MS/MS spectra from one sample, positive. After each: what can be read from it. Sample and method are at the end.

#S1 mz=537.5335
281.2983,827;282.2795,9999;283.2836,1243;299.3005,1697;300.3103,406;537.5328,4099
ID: Tentatively N-[2-(hexadecanoylamino)ethyl]hexadecanamide, CCCCCCCCCCCCCCCC(=O)NCCNC(=O)CCCCCCCCCCCCCCC or a related isomer (C34H68N2O2, [M+H]+). Likely class: Fatty Acyls. A better scan would help confirm this. Retention 854 s.
Assigned peaks: m/z 282.2795 C18H36NO+; m/z 537.5328 C34H69N2O2+ (precursor)
Possible structures for C34H68N2O2 [M+H]+ (probability): 59% N-[2-(hexadecanoylamino)ethyl]hexadecanamide, CCCCCCCCCCCCCCCC(=O)NCCNC(=O)CCCCCCCCCCCCCCC; 41% other

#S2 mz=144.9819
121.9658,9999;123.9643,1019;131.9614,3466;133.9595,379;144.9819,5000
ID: Reads as inorganic or metal-containing ion. Retention 872 s.

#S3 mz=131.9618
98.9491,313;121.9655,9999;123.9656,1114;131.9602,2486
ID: Reads as inorganic or metal-containing ion. A better scan would help confirm this. Retention 814 s.

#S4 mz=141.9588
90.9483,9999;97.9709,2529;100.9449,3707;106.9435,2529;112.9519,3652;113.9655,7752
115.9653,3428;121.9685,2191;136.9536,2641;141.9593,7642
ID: Reads as inorganic or metal-containing ion. A better scan would help confirm this. Retention 888 s.

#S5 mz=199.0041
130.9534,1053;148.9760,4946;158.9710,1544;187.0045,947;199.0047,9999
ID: Reads as inorganic or metal-containing ion. Retention 874 s.

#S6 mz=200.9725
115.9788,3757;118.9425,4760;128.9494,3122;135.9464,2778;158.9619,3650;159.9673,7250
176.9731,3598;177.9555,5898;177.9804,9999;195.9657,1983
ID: Reads as inorganic or metal-containing ion. Retention 892 s.

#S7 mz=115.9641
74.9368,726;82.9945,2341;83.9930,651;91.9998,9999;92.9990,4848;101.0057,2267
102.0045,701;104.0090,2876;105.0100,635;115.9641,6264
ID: Reads as inorganic or metal-containing ion. A better scan would help confirm this. Retention 880 s.

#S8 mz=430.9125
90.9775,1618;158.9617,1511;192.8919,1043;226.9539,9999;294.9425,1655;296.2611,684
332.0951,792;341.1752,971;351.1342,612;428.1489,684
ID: Reads as inorganic or metal-containing ion. Retention 874 s.

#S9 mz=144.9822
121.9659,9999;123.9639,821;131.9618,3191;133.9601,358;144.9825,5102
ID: Reads as inorganic or metal-containing ion. Retention 837 s.

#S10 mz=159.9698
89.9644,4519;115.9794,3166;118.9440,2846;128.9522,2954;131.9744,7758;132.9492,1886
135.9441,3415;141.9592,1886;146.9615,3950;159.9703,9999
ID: Ion formula probably C4H2NO4S+. Retention 894 s.

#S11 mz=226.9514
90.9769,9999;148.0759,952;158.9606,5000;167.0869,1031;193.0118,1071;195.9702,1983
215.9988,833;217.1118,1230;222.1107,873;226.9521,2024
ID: Reads as inorganic or metal-containing ion. Retention 869 s.

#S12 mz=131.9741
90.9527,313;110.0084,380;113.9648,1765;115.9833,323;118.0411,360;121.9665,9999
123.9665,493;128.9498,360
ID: Reads as inorganic or metal-containing ion. Retention 895 s.

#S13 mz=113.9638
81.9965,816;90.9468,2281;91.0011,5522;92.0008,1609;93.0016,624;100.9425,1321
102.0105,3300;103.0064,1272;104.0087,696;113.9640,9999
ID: Probably not a sample metabolite as such: iron adduct ion, FeC2H4NO+. A better scan would help confirm this. Retention 884 s.

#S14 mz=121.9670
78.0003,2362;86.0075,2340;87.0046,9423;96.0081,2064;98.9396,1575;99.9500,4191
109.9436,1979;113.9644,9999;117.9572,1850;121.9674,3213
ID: Reads as metal adduct ion. A better scan would help confirm this. Retention 898 s.

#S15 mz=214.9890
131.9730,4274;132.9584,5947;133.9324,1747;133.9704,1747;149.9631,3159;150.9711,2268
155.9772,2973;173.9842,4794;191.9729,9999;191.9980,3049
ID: Reads as inorganic or metal-containing ion. A better scan would help confirm this. Retention 896 s.

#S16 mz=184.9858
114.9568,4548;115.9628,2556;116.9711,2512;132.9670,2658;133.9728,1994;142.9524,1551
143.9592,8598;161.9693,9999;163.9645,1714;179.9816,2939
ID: Reads as inorganic or metal-containing ion. A better scan would help confirm this. Retention 880 s.

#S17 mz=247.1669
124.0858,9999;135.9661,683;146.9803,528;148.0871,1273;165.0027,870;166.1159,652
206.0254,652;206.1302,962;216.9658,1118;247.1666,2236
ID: Ion formula C12H19N6+; adduct and structure open. A better scan would help confirm this. Retention 878 s.
Assigned peaks: m/z 124.0858 C6H10N3+; m/z 148.0871 C8H10N3+ (loss of C4H9N3); m/z 247.1666 C12H19N6+ (precursor)

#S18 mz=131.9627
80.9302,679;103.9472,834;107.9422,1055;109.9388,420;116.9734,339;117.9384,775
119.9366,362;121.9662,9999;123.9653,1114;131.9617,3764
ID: Reads as inorganic or metal-containing ion. A better scan would help confirm this. Retention 883 s.

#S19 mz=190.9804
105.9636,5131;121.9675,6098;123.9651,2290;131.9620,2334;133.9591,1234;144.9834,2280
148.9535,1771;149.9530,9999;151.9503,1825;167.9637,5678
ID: Reads as inorganic or metal-containing ion. Retention 883 s.

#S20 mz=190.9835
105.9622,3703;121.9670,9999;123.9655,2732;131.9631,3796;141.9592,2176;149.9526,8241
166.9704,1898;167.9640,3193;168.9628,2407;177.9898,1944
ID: Reads as inorganic or metal-containing ion. Retention 896 s.

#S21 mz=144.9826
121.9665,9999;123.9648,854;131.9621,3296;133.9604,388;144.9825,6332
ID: Reads as inorganic or metal-containing ion. A better scan would help confirm this. Retention 799 s.

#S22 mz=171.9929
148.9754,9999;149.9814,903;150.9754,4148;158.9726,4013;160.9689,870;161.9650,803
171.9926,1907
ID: Reads as inorganic or metal-containing ion. Retention 876 s.

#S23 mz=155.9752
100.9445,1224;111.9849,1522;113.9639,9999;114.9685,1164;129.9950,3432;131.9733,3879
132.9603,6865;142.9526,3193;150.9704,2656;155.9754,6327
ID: Reads as inorganic or metal-containing ion. Retention 893 s.

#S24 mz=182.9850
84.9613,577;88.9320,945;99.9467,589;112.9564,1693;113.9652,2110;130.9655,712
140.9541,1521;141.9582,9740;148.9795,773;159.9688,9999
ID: Reads as inorganic or metal-containing ion. Retention 886 s.

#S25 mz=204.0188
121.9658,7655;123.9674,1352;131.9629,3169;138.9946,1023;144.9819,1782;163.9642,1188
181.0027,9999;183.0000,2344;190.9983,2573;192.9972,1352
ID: Probably not a sample metabolite as such: iron adduct ion, FeC5H12N2O3+. A better scan would help confirm this. Retention 878 s.

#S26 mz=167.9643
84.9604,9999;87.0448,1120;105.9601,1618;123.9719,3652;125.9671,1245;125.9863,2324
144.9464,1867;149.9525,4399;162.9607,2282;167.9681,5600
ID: Reads as inorganic or metal-containing ion. A better scan would help confirm this. Retention 882 s.

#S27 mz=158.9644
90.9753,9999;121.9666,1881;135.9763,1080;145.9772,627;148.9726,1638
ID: Reads as inorganic or metal-containing ion. Retention 875 s.

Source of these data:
MS platform: maXis 4G
Run details: run type: blank
Study: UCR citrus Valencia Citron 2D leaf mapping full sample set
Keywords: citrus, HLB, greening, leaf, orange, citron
